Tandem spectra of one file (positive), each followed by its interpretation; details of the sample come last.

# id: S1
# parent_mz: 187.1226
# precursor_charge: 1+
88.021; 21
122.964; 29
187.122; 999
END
Ion formula probably C12H15N2+. This scan alone may not settle the call. Retention time: 11.7 min.

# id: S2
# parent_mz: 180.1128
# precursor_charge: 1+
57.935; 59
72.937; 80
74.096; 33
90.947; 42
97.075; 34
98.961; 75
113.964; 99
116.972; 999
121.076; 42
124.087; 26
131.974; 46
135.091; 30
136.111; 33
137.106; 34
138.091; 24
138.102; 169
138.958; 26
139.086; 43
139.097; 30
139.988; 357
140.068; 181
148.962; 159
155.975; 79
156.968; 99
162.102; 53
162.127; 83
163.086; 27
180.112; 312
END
Ion formula probably C9H14N3O+. This scan alone may not settle the call. Much of the strong signal is not assigned to this ion. Retention time: 11.8 min.

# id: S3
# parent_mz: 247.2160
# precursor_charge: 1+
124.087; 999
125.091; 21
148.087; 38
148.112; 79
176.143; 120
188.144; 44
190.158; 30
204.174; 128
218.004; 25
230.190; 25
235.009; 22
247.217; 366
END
By mass alone: 148.112 C10H14N+. Retention time: 11.8 min.

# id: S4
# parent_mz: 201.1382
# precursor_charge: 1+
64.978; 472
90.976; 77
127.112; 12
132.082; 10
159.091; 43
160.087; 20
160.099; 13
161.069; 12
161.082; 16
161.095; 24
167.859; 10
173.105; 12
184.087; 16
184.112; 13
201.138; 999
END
Ion formula probably C13H17N2+. This scan alone may not settle the call. Retention time: 11.8 min.

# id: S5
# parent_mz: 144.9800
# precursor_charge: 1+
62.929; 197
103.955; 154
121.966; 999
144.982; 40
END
Likely inorganic or metal-containing ion. This scan alone may not settle the call. (p = 0.77). Retention time: 11.7 min.

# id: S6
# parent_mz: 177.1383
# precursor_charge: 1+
119.049; 47
134.096; 870 (C9H12N+ loss of C2H5N)
135.091; 20
135.099; 51
136.086; 47
136.111; 25
160.112; 47 (C11H14N+ loss of NH3)
177.138; 999 (C11H17N2+ precursor)
END
Ion C11H17N2+, likely [M+H]+ of C11H16N2; structure open. (p = 0.89). Retention time: 11.7 min.
Candidates for C11H16N2 [M+H]+, with the chance of each: 1-(3-Methylphenyl)piperazine, Cc1cccc(N2CCNCC2)c1: 0.20 | 1-(4-methylphenyl)piperazine, Cc1ccc(N2CCNCC2)cc1: 0.05 | Ortho-Methylphenylpiperazine, Cc1ccccc1N1CCNCC1: 0.03 | 1-methyl-3-phenylpiperazine, CN1CCNC(c2ccccc2)C1: 0.03 | something else: 0.69

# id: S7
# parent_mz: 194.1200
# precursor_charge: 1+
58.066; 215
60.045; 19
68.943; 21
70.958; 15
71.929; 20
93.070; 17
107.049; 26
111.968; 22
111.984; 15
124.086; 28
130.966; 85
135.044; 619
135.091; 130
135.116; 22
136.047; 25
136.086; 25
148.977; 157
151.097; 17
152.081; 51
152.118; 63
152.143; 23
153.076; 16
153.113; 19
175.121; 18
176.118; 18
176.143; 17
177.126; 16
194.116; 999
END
By mass alone: 58.066 C3H8N+. Retention time: 11.8 min.

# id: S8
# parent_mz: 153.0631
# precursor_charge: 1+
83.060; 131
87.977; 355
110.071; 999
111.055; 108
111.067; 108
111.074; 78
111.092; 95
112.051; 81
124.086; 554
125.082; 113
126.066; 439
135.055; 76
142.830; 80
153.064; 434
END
By mass alone: 111.055 C5H7N2O+, 83.060 C4H7N2+. Retention time: 11.7 min.

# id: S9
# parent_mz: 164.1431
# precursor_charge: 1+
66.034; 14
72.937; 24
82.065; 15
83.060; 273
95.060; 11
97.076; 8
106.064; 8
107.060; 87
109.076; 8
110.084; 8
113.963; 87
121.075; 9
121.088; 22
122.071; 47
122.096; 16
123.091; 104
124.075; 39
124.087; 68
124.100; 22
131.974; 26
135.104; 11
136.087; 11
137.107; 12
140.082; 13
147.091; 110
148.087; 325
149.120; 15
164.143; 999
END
Ion formula probably C11H18N+. Retention time: 11.8 min.

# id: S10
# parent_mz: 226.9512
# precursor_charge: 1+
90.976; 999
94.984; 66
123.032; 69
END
Probably not a sample metabolite as such: salt cluster ion, C3HO4F3Na3+. This scan alone may not settle the call. (p = 0.95). Retention time: 11.7 min.

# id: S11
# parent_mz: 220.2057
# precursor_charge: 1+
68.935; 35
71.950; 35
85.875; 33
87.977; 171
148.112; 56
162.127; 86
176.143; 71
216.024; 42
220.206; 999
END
Ion formula probably C15H26N+. Retention time: 11.7 min.

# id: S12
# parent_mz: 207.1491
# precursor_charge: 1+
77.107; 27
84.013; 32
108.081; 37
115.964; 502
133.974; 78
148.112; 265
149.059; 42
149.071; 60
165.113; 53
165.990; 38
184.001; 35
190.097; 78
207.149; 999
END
Ion formula probably C12H19N2O+. This scan alone may not settle the call. Retention time: 11.7 min.

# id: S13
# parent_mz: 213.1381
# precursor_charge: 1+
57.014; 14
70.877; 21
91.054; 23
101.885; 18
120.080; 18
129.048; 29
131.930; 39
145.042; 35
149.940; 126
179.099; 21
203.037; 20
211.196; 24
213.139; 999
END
Likely inorganic or metal-containing ion. This scan alone may not settle the call. (p = 0.78). Retention time: 11.8 min.

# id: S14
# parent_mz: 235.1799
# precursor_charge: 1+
82.948; 36
120.936; 34
134.096; 51 (C9H12N+ loss of C5H11NO)
144.837; 39
176.143; 219 (C12H18N+ loss of C2H5NO)
177.063; 50
212.861; 37
235.180; 999 (C14H23N2O+ precursor)
END
Ion C14H23N2O+, likely [M+H]+ of C14H22N2O; structure open. (p = 0.79). Retention time: 11.7 min.
Candidates for C14H22N2O [M+H]+, with the chance of each: 3-(2-methyl-6-propan-2-ylanilino)butanamide, Cc1cccc(C(C)C)c1NC(C)CC(N)=O: 0.11 | something else: 0.89

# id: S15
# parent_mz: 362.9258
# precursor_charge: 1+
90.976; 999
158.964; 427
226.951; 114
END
Probably not a sample metabolite as such: salt cluster ion, C5H5O10Na6+. (p = 0.94). Retention time: 11.8 min.

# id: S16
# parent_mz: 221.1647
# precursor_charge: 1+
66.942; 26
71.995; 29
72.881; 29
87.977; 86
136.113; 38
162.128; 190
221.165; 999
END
Composition C13H21N2O+; not identified further. This scan alone may not settle the call. Retention time: 11.7 min.

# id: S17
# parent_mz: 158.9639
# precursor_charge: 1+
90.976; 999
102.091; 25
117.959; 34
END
Likely inorganic or metal-containing ion. (p = 0.80). Retention time: 11.7 min.

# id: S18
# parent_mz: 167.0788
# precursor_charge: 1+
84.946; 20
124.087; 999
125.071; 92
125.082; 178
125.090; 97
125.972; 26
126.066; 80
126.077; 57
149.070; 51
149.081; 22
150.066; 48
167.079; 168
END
By mass alone: 126.066 C5H8N3O+, 125.082 C5H9N4+, 125.071 C6H9N2O+. Retention time: 11.7 min.

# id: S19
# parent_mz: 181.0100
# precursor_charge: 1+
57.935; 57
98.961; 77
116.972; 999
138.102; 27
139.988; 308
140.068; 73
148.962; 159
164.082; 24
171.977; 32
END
Likely inorganic or metal-containing ion. (p = 0.80). Retention time: 11.7 min.

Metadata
Organism: Rattus norvegicus
Instrument: Q Exactive
Method: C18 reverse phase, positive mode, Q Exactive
Setting: site NY
Material: cecum
Extract: 50% MeOH
Data set: CMI - SEED - Cecum Metabolomics
